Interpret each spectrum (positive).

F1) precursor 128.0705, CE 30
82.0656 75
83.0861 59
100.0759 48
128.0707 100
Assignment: C6H10NO2+; most likely C6H9NO2 as [M+H]+. No structure assigned. Retention time: 1639 s.
Structure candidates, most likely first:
  3,5-dimethyl-2,3-dihydro-1,4-oxazin-6-one, CC1=NC(C)COC1=O as [M+H]+: 12%
  O=C(O)C1CCC(O)CN1 as [M+H-H2O]+: 3%
  something else: 85%
Peak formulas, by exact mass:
  82.0656 = C5H8N+ loss of CH2O2
  100.0759 = C5H10NO+ loss of CO
  128.0707 = C6H10NO2+ (precursor)

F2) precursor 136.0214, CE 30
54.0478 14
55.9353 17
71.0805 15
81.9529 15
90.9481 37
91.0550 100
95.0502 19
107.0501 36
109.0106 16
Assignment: Reads as inorganic or metal-containing ion. This scan alone may not settle the call. Retention time: 1687 s.

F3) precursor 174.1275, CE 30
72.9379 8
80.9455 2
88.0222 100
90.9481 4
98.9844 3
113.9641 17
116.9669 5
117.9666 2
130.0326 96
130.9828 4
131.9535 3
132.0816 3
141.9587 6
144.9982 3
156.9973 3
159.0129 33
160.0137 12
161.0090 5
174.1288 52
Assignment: Tentative composition C12H16N+. The call may need more than this one scan. Some main peaks are unassigned, so the spectrum may be mixed. The spectrum may be mixed. Retention time: 1710 s.

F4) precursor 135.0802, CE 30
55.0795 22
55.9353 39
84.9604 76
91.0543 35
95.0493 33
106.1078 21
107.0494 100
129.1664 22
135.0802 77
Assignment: Ion formula C9H11O+; adduct and structure open. Retention time: 1735 s.

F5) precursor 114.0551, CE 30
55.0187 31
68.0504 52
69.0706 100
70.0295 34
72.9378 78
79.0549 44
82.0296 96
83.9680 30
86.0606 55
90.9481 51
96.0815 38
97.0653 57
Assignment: Tentative composition C5H8NO2+. May be an in-source fragment. Retention time: 1737 s.

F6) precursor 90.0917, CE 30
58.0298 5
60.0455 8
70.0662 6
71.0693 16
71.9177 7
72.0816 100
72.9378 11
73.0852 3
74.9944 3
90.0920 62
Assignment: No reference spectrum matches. No confident formula. Precursor loses H2O to 72.0816. Low-mass fragments fit 72.0816 C4H10N+. Retention time: 1737 s.

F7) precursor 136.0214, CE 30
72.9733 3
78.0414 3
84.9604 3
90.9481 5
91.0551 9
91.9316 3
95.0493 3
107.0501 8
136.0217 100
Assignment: Tentative composition C7H6NS+. This scan alone may not settle the call. Retention time: 1759 s.

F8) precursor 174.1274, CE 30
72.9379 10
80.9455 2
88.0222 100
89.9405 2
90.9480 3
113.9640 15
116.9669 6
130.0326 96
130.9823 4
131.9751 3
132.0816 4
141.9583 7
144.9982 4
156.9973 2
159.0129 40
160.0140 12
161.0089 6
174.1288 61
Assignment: Tentative composition C12H16N+. The call may need more than this one scan. Some main peaks are unassigned, so the spectrum may be mixed. The spectrum may be mixed. Retention time: 1778 s.

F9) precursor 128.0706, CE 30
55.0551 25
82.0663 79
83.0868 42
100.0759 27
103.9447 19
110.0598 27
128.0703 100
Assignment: Ion formula C6H10NO2+; adduct and structure open. This scan alone may not settle the call. Retention time: 1790 s.
Peak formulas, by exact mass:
  55.0551 = C4H7+ loss of C2H3NO2
  82.0663 = C5H8N+ loss of CH2O2
  100.0759 = C5H10NO+ loss of CO
  110.0598 = C6H8NO+ loss of H2O
  128.0703 = C6H10NO2+ (precursor)

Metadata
Organism or sample type: Homo sapiens
Acquired on: Agilent 6545 QTOF
Strain: MDA-MB-231
Material: breast cancer cells
Genotype: KDM2B knockdown (shKDM2B)
Extract: 80% methanol
Sample: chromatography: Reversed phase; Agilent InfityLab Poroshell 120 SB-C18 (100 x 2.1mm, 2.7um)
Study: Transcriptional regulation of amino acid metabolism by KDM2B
